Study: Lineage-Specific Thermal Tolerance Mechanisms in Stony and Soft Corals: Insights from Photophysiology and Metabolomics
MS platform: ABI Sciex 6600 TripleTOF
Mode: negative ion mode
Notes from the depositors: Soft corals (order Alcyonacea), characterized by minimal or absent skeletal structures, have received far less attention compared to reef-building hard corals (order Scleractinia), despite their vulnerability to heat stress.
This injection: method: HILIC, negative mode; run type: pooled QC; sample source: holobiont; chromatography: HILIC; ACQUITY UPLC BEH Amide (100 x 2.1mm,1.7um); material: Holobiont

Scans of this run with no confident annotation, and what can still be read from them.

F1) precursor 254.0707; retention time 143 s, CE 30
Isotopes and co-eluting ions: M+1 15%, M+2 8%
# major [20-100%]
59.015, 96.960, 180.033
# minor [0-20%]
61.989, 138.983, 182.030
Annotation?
Tentative composition C8H16NO6S-. This ion alone may not settle the call.
Peak formulas, by exact mass: 59.015 C2H3O2- | 96.960 HO4S- | 180.033 C5H10NO4S- (loss of C3H6O2)

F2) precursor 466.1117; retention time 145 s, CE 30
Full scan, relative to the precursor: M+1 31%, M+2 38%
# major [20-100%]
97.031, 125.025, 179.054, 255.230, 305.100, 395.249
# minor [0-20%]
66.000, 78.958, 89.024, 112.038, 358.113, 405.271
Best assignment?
Small ions: 97.031 C5H5O2-, 89.024 C3H5O3-. Commonly read as 89.024 (lactate), though other structures fit.

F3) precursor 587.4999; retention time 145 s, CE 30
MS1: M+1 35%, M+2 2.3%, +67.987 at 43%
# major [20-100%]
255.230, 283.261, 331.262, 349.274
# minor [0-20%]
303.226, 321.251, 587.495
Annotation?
Composition C38H67O4-; not identified further.
Peak formulas, by exact mass: 283.261 C18H35O2- | 331.262 C22H35O2- | 349.274 C22H37O3-

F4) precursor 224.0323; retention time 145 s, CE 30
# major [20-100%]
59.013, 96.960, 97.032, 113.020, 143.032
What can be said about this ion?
Tentative composition C7H11ClNO5-. A better scan would help confirm this. Much of the strong signal is not assigned to this ion.

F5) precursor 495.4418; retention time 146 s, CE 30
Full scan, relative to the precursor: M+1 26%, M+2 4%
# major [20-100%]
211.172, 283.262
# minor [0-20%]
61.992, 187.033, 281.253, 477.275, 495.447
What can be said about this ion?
Tentative composition C31H59O4-. A better scan would help confirm this.
Peak formulas, by exact mass: 283.262 C18H35O2-

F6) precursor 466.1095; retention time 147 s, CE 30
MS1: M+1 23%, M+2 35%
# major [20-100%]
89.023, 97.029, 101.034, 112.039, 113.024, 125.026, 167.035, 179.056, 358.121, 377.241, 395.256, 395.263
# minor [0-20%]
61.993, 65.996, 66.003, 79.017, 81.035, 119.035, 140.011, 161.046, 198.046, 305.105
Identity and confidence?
Ranked ion formulas (unconfirmed): C19H20N3O11- (score 0.14, explains 79%). Small ions: 101.034 C3H5N2O2-, 89.023 C3H5O3-. Commonly read as 89.023 (lactate), though other structures fit.

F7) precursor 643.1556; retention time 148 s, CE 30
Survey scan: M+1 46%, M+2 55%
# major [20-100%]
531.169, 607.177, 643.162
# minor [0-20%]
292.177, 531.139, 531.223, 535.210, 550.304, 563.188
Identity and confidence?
Neutral losses: HCl to 607.177, HPO3 to 563.188.

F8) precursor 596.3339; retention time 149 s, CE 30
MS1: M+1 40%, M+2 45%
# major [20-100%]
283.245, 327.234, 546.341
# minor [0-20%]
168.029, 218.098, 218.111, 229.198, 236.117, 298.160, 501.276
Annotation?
[M+Cl]- of C32H51NO7; a weak lead is LDGCC 22:6, CCC=CCC=CCC=CCC=CCC=CCC=CCCC(=O)OCC(O)COC(OCC[N+](C)(C)C)C(=O)[O-] or something close to it.
Peak formulas, by exact mass: 168.029 C7H6NO4- | 218.098 C16H12N- | 283.245 C21H31- | 327.234 C22H31O2- | 501.276 C30H42ClO4- (loss of C2H9NO3) | 546.341 C31H48NO7- (loss of CH3Cl)
